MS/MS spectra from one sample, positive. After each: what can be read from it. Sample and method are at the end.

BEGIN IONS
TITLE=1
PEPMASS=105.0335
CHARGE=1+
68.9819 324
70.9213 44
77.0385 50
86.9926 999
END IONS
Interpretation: Composition C7H5O+; not identified further. Possibly formed in the source. Much of the strong signal is not assigned to this ion. Eluted at 0.8 min.

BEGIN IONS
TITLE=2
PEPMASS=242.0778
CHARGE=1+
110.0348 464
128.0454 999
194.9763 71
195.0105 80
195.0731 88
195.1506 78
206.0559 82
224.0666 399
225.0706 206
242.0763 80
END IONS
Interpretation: Formula candidates: C9H12N3O5+ 0.14. Precursor loses H2O to 224.0666, C5H8O4 to 110.0348. Eluted at 1.9 min.

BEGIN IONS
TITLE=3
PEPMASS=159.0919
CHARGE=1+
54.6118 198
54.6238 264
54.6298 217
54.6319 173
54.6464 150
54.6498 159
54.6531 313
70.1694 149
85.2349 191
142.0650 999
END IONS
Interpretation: C10H11N2+; most likely C10H10N2 as [M+H]+. No structure assigned. Much of the strong signal is not assigned to this ion. Eluted at 2.1 min.

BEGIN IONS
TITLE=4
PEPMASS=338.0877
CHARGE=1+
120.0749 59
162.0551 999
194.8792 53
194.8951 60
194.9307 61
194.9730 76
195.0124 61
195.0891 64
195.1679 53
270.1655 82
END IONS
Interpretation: Formula candidates: C15H16NO8+ 0.11. Precursor loses C6H8O6 to 162.0551. Eluted at 2.2 min.

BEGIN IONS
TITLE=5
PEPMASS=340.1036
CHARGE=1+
120.0706 110
164.0708 999 C9H10NO2+
190.9226 102
190.9886 470
191.0646 90
194.9134 105
195.0649 126 C10H11O4+
195.1501 95
262.7532 87
270.1578 107
END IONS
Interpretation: Ion formula probably C15H18NO8+. This scan alone may not settle the call. Confidence 0.62. Eluted at 2.2 min.

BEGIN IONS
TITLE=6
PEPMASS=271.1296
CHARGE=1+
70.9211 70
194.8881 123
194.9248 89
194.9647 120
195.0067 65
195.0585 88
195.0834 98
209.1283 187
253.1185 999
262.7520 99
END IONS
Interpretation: Formula candidates: C12H19N2O5+ 0.28. Precursor loses H2O to 253.1185. Eluted at 3.1 min.

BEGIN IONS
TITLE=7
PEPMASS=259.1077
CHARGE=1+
94.8758 93
120.0764 110
125.0709 474 C6H9N2O+
153.0664 274 C7H9N2O2+
195.0053 103
195.0329 89
195.0836 103
195.1418 110
195.2215 86
231.1132 999 C13H15N2O2+ (loss of CO)
END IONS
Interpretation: Ion formula probably C14H15N2O3+. Confidence 0.81. Eluted at 4.3 min.

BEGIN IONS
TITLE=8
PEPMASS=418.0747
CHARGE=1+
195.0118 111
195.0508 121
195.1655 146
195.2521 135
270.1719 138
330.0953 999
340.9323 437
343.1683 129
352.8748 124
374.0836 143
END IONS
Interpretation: Precursor loses CO2 to 374.0836. Eluted at 4.8 min.

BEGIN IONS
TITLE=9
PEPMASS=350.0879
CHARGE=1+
120.1138 60
195.0158 75
195.0897 85
195.1865 75
195.2166 64
262.7365 79
270.2553 82
332.0766 999 C17H18NO2S2+ (loss of H2O)
340.9241 244
343.1659 92
END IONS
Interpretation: Ion formula probably C17H20NO3S2+. Confidence 0.53. Eluted at 5.1 min.
Ranked candidates for C17H19NO3S2 [M+H]+: 0.46 O=C(OC1CN2CCC1CC2)C(O)(c1cccs1)c1cccs1; 0.54 none of these

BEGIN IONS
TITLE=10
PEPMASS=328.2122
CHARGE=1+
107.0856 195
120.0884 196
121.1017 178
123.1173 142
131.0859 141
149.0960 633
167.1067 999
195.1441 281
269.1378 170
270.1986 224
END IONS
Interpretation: Formula candidates: C17H30NO5+ 0.23. Precursor loses C3H9N to 269.1378. Eluted at 5.4 min.

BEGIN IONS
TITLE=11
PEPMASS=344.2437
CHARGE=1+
94.8922 94
105.0697 136 C8H9+
119.0853 88 C9H11+
121.1012 100 C9H13+
123.1169 520 C9H15+
147.1169 956 C11H15+
165.1275 859 C11H17O+
267.1595 999
270.2187 118
340.9563 326
END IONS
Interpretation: Ion formula probably C18H34NO5+. Confidence 0.84. Eluted at 6.0 min.

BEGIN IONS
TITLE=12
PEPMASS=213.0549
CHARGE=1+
120.0799 40
141.0698 661 C11H9+ (loss of C2O3)
169.0649 999 C12H9O+ (loss of CO2)
195.1720 55
195.2138 49
END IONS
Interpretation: Tentatively urolithin B, O=c1oc2cc(O)ccc2c2ccccc12 (C13H8O3, [M+H]+). Confidence 0.65. Eluted at 6.7 min.
Ranked candidates for C13H8O3 [M+H]+: 0.65 urolithin B, O=c1oc2cc(O)ccc2c2ccccc12; 0.35 none of these

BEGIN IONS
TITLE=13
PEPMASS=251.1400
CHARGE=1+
98.9838 82
134.0965 71 C9H12N+
146.0964 94 C10H12N+
148.1122 220 C10H14N+
174.9924 130
192.1020 999 C11H14NO2+ (loss of C2H5NO)
195.1165 77
195.1566 42
195.1991 59
233.1184 51
END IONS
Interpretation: Ion formula probably C13H19N2O3+. Confidence 0.63. Eluted at 6.8 min.

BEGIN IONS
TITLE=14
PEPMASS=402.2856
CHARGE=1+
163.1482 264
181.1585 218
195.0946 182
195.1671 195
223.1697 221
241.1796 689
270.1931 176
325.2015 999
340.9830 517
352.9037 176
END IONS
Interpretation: Ion formula probably C21H40NO6+. This scan alone may not settle the call. Eluted at 8.0 min.

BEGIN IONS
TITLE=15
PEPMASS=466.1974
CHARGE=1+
163.0871 138 C9H11N2O+
285.1237 626 C16H17N2O3+
304.1182 999 C16H18NO5+
340.9776 254
393.1675 156
404.1983 117
406.1764 334
448.1867 432 C25H26N3O5+ (loss of H2O)
449.1689 191 C25H25N2O6+ (loss of NH3)
451.1724 130 C24H25N3O6+•
END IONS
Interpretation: Ion formula probably C25H28N3O6+. Likely class: Tetrapyrroles and derivatives. Confidence 0.72. Eluted at 8.3 min.
Ranked candidates for C25H27N3O6 [M+H]+: 0.37 Uroerythrin, C=CC1=C(C)C(=O)N=C1C=c1[nH]c(=Cc2[nH]c(O)c(C)c2CCC(=O)O)c(CCC(=O)O)c1C; 0.28 C=CC1=C(C)C(=Cc2[nH]c(C=C3NC(=O)C(C)=C3CCC(=O)O)c(CCC(=O)O)c2C)NC1=O; 0.35 none of these

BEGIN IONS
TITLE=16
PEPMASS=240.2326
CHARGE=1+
67.0540 70 C5H7+
81.0697 188 C6H9+
83.0854 219 C6H11+
85.1010 107 C6H13+
95.0854 836 C7H11+
109.1011 999 C8H13+
123.1168 172 C9H15+
165.1637 163 C12H21+ (loss of C3H9NO)
183.1746 921 C12H23O+ (loss of C3H7N)
195.1200 95
END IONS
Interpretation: Ion formula probably C15H30NO+. Confidence 0.60. Eluted at 9.1 min.

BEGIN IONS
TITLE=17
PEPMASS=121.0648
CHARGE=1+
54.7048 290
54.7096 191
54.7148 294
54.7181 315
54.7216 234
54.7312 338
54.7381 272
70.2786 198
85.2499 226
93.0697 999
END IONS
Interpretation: Ion formula probably C8H9O+. Possibly formed in the source. Much of the strong signal is not assigned to this ion. Eluted at 9.5 min.

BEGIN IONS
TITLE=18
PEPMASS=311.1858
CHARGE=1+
94.8733 125
120.0735 147
142.8982 93
195.1323 182
195.2142 230
237.1125 455 C13H17O4+ (loss of C4H10O)
255.1227 372 C13H19O5+ (loss of C4H8)
262.7383 107
270.1649 141
293.1751 999 C17H25O4+ (loss of H2O)
END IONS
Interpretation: Ion formula probably C17H27O5+. This scan alone may not settle the call. Confidence 0.86. Eluted at 9.7 min.

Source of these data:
Organism: Homo sapiens
MS platform: LTQ Orbitrap
Study design: Postprandial urine metabolomics in a randomized, single-blinded, two-arm trial of bilberry (Vaccinium myrtillus) and blueberry (Vaccinium corymbosum) supplements. Urine was collected at baseline and several times after intake to follow metabolite kinetics. The data were used to test feature-based molecular networking with nutrition-specific spectral libraries.
Method: positive ionization, DDA, LTQ Orbitrap
Treatment: blueberry (Vaccinium corymbosum) supplement
Time: 120 min
Material: urine
Title: FBMN Bilberry Blueberry Intervention Human Trial Urine
MassIVE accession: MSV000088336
